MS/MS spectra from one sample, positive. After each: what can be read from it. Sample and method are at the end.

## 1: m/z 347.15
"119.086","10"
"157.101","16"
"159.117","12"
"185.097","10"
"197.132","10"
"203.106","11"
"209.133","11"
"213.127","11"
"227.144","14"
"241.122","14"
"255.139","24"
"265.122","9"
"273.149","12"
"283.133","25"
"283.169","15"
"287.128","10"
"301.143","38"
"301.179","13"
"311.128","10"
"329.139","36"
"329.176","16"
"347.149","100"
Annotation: Small ions: 159.117 C12H15+, 119.086 C9H11+. RT = 325 s

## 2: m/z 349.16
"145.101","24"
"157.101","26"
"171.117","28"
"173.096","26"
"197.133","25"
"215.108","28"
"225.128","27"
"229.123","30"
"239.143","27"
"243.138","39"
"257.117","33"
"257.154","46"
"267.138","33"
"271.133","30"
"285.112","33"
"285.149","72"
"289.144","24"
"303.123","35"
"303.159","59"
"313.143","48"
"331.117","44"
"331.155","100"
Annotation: Small ions: 171.117 C13H15+. RT = 328 s

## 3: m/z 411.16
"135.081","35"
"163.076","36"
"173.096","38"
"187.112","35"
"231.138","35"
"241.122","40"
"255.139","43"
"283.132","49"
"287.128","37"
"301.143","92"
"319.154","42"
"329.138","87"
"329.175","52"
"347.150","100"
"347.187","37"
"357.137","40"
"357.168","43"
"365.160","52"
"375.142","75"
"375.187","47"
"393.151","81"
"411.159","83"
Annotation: Likely metal adduct ion. Estimated probability 0.66. RT = 328 s

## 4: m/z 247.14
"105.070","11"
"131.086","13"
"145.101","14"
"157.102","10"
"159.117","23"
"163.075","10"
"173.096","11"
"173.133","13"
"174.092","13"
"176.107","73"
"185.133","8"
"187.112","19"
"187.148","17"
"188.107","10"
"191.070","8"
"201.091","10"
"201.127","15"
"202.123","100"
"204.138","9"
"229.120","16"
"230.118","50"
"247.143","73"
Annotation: Small ions: 173.133 C13H17+, 105.070 C8H9+. RT = 328 s

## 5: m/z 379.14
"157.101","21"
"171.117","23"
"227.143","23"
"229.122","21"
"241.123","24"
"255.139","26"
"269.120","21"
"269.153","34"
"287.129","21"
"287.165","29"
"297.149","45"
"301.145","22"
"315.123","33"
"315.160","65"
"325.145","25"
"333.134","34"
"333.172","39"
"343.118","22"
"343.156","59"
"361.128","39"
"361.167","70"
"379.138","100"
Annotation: Small ions: 171.117 C13H15+. RT = 329 s

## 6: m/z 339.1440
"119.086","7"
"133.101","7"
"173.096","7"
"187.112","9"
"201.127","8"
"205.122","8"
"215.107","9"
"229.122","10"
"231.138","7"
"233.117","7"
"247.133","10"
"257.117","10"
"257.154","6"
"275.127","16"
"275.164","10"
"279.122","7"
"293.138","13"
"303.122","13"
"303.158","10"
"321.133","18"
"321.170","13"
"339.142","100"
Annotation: Small ions: 133.101 C10H13+, 119.086 C9H11+. RT = 331 s

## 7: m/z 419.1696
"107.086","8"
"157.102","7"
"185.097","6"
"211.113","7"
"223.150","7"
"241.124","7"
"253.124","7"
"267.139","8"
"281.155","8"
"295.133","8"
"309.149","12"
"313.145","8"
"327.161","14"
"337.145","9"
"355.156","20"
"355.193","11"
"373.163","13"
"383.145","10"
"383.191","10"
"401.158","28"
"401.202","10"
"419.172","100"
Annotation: Likely metal adduct ion. Estimated probability 0.63. RT = 332 s

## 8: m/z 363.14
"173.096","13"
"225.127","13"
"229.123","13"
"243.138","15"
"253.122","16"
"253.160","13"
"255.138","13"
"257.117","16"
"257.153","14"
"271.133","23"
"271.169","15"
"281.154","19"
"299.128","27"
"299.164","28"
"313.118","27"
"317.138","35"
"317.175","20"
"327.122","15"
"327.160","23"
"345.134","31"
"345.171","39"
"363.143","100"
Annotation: Unknown. RT = 333 s

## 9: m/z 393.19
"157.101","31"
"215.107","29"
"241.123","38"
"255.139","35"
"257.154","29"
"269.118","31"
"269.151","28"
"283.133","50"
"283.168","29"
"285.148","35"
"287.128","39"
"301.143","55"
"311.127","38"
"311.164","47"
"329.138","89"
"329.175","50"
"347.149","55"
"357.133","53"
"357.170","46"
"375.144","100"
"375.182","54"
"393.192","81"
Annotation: Unknown. RT = 335 s

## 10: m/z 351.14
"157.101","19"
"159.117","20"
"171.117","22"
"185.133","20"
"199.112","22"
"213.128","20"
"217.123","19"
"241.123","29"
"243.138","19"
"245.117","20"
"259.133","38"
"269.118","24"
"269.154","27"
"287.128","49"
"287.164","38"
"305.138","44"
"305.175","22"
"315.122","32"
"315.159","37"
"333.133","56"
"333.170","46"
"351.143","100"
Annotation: Small ions: 171.117 C13H15+, 159.117 C12H15+. RT = 340 s

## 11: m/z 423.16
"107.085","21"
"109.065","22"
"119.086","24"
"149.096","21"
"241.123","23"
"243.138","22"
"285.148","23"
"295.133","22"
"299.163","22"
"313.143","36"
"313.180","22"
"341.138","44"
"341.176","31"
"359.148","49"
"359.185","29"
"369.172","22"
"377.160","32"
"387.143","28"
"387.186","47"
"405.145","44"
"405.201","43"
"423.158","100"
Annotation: Reads as calcium adduct ion (CaC16H33NO7S+). Estimated probability 0.59. RT = 343 s

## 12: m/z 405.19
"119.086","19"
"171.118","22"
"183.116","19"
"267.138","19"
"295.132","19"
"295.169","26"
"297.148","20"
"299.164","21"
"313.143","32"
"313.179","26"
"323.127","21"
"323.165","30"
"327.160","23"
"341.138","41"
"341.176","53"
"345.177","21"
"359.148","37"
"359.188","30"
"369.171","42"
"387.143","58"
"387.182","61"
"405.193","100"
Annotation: Small ions: 171.118 C13H15+, 119.086 C9H11+. RT = 345 s

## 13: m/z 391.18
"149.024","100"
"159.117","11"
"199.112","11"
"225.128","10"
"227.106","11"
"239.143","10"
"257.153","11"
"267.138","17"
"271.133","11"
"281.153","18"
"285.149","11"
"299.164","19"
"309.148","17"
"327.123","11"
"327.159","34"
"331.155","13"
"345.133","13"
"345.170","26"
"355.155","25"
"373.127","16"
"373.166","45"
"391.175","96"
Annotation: Small ions: 159.117 C12H15+. RT = 348 s

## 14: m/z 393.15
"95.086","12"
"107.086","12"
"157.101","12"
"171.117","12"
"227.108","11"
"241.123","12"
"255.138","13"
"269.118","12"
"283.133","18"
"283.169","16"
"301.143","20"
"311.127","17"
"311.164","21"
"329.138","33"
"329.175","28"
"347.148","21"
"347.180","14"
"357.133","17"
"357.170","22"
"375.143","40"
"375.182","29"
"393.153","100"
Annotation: Reads as calcium adduct ion (CaC15H31NO6S+). Estimated probability 0.52. RT = 353 s

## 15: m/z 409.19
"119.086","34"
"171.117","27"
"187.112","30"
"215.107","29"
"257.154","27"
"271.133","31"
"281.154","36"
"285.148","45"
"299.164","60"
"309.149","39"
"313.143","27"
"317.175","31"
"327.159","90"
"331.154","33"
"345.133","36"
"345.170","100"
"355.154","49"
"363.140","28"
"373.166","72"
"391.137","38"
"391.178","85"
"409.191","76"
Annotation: Reads as calcium adduct ion (CaC17H36NO5Cl+). Estimated probability 0.65. RT = 356 s

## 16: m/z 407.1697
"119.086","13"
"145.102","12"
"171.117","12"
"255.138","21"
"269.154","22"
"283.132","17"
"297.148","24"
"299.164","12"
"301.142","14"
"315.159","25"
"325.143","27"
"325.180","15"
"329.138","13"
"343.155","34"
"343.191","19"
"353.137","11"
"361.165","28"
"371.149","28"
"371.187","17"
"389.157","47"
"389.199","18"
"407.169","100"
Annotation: Small ions: 171.117 C13H15+, 119.086 C9H11+. RT = 356 s

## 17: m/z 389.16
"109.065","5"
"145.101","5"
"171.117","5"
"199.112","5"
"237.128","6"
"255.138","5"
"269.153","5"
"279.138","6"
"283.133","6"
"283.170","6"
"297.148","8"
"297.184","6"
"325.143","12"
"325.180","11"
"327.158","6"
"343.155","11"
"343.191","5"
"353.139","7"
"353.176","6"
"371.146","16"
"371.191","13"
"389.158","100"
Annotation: Small ions: 171.117 C13H15+, 109.065 C7H9O+. RT = 358 s

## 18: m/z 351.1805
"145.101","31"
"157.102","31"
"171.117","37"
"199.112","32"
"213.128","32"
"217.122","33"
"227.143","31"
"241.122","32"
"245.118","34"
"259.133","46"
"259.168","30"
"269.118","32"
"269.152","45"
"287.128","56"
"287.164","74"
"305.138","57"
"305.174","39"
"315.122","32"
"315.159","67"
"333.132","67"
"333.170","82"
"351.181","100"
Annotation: Small ions: 171.117 C13H15+. RT = 358 s

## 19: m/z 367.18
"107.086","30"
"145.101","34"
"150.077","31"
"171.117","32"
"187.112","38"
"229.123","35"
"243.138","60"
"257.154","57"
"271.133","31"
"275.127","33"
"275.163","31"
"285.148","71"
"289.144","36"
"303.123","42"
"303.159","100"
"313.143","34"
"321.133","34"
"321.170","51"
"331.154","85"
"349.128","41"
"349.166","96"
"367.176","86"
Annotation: Reads as calcium adduct ion (CaC18H31O5+). Estimated probability 0.54. RT = 359 s

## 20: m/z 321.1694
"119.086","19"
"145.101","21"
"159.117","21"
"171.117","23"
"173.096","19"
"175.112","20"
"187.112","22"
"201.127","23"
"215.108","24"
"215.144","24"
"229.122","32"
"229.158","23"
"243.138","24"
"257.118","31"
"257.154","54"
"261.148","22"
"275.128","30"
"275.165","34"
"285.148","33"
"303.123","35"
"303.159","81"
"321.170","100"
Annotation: Small ions: 171.117 C13H15+, 159.117 C12H15+, 119.086 C9H11+. RT = 359 s

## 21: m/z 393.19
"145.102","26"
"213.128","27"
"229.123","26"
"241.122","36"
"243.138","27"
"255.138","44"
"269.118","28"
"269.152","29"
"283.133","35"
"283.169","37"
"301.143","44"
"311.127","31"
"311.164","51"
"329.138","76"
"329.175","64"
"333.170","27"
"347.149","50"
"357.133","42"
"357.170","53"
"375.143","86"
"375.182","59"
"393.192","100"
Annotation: No confident match or formula. RT = 361 s

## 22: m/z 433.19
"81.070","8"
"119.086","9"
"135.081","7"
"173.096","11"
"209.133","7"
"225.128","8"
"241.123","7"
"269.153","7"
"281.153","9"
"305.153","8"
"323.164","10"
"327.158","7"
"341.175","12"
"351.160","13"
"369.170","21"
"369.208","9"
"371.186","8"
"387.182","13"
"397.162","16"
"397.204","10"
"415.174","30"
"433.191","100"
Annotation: Small ions: 135.081 C9H11O+, 119.086 C9H11+, 81.070 C6H9+. RT = 361 s

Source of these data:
Source given for the study: environmental samples
Mass spectrometer: Q Exactive
This injection: method: C18 reverse phase, positive ESI, Q Exactive; extract: PPL solid-phase extraction, methanol elution; material: seawater dissolved organic matter
Project: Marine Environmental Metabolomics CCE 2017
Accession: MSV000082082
